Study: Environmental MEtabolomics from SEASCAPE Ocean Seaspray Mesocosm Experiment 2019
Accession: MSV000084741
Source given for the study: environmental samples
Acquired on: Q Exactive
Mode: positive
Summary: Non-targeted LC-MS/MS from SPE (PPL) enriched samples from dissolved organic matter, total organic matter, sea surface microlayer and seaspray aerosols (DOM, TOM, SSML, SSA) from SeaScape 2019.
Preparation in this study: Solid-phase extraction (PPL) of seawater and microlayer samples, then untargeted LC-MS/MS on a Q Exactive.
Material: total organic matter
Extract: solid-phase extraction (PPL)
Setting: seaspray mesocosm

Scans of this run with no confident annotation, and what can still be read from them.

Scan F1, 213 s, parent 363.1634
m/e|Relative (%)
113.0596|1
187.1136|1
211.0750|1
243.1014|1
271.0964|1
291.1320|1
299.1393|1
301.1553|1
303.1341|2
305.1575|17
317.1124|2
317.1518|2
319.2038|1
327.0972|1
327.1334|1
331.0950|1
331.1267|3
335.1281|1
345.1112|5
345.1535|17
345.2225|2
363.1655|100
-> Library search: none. Candidate ion formulas, none certain: C15H24N4NaO5+ 0.12. Mass differences fit H2O to 345.1535. Fragments with one fitting formula: 113.0596 C6H9O2+.

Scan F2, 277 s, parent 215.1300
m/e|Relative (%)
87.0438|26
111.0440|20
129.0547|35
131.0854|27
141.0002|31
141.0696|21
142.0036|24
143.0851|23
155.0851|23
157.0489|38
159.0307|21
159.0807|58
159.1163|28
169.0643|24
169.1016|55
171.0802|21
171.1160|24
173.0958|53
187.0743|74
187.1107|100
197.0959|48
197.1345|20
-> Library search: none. Formula: undetermined. Fragments with one fitting formula: 173.0958 C12H13O+, 169.1016 C13H13+, 155.0851 C12H11+, 143.0851 C11H11+, 141.0696 C11H9+.

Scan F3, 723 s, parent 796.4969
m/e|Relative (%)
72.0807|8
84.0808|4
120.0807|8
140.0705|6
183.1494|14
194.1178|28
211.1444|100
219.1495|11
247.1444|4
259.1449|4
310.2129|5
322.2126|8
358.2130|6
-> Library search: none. Formula: undetermined. Fragments with one fitting formula: 140.0705 C7H10NO2+, 120.0807 C8H10N+, 72.0807 C4H10N+.

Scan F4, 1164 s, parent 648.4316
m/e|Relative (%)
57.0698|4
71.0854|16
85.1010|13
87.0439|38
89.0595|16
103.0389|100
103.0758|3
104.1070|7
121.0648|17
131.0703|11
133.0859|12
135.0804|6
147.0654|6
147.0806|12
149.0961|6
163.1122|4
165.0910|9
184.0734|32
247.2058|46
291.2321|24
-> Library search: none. Candidate ion formulas, none certain: C33H62NO11+ 0.77. Under C33H62NO11+: assigned ions: 247.2058 C17H27O+, 103.0389 C4H7O3+.

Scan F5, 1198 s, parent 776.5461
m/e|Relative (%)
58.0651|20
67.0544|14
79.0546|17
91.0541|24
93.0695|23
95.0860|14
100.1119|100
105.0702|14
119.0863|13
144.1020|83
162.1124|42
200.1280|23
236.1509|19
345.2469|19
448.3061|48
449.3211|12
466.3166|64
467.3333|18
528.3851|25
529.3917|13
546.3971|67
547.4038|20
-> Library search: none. Formula: undetermined. Fragments with one fitting formula: 162.1124 C7H16NO3+, 144.1020 C7H14NO2+, 100.1119 C6H14N+, 93.0695 C7H9+, 91.0541 C7H7+. Possible markers: 91.0541 (benzyl or tropylium).

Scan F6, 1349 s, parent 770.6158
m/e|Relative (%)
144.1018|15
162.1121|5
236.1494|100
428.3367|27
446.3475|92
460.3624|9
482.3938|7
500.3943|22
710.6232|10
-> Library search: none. Formula: undetermined. Fragments with one fitting formula: 162.1121 C7H16NO3+, 144.1018 C7H14NO2+.
